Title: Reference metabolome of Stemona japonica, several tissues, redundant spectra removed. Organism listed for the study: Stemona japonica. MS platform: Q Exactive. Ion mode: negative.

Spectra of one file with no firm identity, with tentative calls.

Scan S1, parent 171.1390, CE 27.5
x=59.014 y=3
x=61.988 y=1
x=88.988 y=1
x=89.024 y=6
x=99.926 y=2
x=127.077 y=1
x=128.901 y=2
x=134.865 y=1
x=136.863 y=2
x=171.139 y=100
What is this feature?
Ion formula C10H19O2-; adduct and structure open.

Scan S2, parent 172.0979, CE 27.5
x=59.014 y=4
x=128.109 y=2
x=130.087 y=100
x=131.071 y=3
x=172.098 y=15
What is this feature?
[M-H]- of C8H15NO3; a weak lead is N-acetyl-l-leucine, CC(=O)NC(CC(C)C)C(=O)O or something close to it. Class: Carboxylic acids and derivatives. Estimated probability 0.52.
Candidates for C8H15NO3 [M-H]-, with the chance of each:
  N-acetyl-l-leucine, CC(=O)NC(CC(C)C)C(=O)O 0.52
  N-Acetyl-allo-isoleucine, CCC(C)C(NC(C)=O)C(=O)O 0.19
  other 0.29
Peak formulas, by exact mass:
  172.098: C8H14NO3- (precursor)
  130.087: C6H12NO2- (loss of C2H2O)

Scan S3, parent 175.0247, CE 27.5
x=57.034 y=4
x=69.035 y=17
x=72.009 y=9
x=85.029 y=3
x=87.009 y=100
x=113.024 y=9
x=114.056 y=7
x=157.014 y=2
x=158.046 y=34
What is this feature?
Best ion formula, uncertain: C6H7O6-. The call may need more than this one scan. Estimated probability 0.75.
Peak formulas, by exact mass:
  113.024: C5H5O3- (loss of CH2O3)
  87.009: C3H3O3- (loss of C3H4O3)
  69.035: C4H5O-
  57.034: C3H5O-

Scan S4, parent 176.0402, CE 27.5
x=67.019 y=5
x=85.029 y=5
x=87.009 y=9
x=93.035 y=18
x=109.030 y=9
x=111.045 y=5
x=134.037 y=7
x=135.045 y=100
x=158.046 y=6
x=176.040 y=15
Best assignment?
By mass alone: 87.009 C3H3O3-, 85.029 C4H5O2-, 67.019 C4H3O-.

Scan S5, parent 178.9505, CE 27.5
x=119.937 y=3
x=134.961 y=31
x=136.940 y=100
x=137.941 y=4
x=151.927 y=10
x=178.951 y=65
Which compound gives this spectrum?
Reads as inorganic or metal-containing ion. Estimated probability 0.80.

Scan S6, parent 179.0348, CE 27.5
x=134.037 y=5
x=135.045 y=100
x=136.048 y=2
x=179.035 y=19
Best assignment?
[M-H]- of C9H8O4, probably Caffeic acid, O=C(O)C=Cc1ccc(O)c(O)c1. Estimated probability 0.87.
Candidates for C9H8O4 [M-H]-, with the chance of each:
  Caffeic acid, O=C(O)C=Cc1ccc(O)c(O)c1 0.87
  other 0.13
Peak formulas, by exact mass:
  179.035: C9H7O4- (precursor)
  135.045: C8H7O2- (loss of CO2)

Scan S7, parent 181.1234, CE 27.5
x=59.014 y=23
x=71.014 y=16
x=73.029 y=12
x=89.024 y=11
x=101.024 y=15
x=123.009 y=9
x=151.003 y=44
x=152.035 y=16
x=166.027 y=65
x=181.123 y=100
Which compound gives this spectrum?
Ion formula C11H17O2-; adduct and structure open.

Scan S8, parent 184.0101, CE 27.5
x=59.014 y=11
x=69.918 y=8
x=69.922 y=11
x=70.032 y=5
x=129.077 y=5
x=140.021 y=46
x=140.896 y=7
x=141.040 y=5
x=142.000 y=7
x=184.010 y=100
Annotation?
Mass differences fit C2H2O to 142.000, CO2 to 140.021. Candidate ion formulas, none certain: C4H10NO3S2-, score 0.26.
